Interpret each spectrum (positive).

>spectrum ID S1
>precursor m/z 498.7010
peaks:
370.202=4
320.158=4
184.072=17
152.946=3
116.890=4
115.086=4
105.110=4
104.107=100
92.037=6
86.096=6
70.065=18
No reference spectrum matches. No confident formula. By mass alone: 104.107 C5H14NO+, 86.096 C5H12N+, 70.065 C4H8N+. It comes off at 13.7 min.

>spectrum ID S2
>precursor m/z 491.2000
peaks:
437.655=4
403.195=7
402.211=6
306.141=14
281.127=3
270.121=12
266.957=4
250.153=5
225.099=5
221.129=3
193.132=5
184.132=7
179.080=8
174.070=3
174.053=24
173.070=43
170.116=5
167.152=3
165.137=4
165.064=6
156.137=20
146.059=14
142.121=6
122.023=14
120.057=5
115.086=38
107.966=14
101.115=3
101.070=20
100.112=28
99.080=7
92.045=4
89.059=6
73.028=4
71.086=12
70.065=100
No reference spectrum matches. Formula candidates: C25H27N6O5+, score 0.09. By mass alone: 115.086 C5H11N2O+, 101.070 C4H9N2O+, 100.112 C6H14N+, 99.080 C6H11O+, 89.059 C4H9O2+, 71.086 C5H11+, 70.065 C4H8N+. It comes off at 13.3 min.

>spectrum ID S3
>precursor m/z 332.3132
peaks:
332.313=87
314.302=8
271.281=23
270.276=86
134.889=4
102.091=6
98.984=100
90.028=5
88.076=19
Best ion formula, uncertain: C19H42NO3+. It comes off at 13.4 min.

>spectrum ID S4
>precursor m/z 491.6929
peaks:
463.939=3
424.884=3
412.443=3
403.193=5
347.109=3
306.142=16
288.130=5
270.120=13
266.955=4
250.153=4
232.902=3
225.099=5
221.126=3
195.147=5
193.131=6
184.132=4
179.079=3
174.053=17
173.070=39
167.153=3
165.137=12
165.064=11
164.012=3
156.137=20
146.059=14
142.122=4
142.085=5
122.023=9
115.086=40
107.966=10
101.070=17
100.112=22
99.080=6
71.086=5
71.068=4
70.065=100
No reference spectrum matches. No confident formula. By mass alone: 165.137 C10H17N2+, 115.086 C5H11N2O+, 101.070 C4H9N2O+, 100.112 C6H14N+, 99.080 C6H11O+, 71.086 C5H11+, 70.065 C4H8N+. It comes off at 13.3 min.

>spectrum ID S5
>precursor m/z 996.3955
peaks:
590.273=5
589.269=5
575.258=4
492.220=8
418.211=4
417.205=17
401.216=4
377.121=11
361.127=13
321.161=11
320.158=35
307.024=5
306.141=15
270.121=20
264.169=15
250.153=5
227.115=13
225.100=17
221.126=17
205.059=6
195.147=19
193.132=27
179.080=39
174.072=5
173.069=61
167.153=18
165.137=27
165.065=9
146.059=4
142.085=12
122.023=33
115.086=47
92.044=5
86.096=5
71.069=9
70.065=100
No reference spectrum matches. No confident formula. By mass alone: 167.153 C10H19N2+, 165.137 C10H17N2+, 115.086 C5H11N2O+, 70.065 C4H8N+. It comes off at 13.7 min.

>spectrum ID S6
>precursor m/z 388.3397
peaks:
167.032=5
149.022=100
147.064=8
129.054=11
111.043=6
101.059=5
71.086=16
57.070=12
The ion is C22H46NO4+. It comes off at 13.6 min.

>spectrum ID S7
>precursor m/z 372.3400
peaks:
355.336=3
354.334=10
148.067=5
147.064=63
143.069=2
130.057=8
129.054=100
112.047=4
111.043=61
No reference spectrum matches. No confident formula. By mass alone: 129.054 C6H9O3+, 111.043 C6H7O2+. It comes off at 13.5 min.

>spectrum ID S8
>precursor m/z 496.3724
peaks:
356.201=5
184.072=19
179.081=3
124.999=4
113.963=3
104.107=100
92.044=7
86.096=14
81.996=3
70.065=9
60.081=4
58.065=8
Probably LPC O-17:0, C25H54NO6P, as [M+H]+. It comes off at 13.7 min.
Assigned peaks: m/z 58.065 C3H8N+; m/z 60.081 C3H10N+; m/z 70.065 C4H8N+; m/z 86.096 C5H12N+; m/z 104.107 C5H14NO+; m/z 184.072 C5H15NO4P+

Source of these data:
Species: Theonella swinhoei
Instrument: Q Exactive
Strain: yellow chemotype
Data set: Theonella swinhoei (yellow chemotype) and Entotheonella enriched cell fractions
Repository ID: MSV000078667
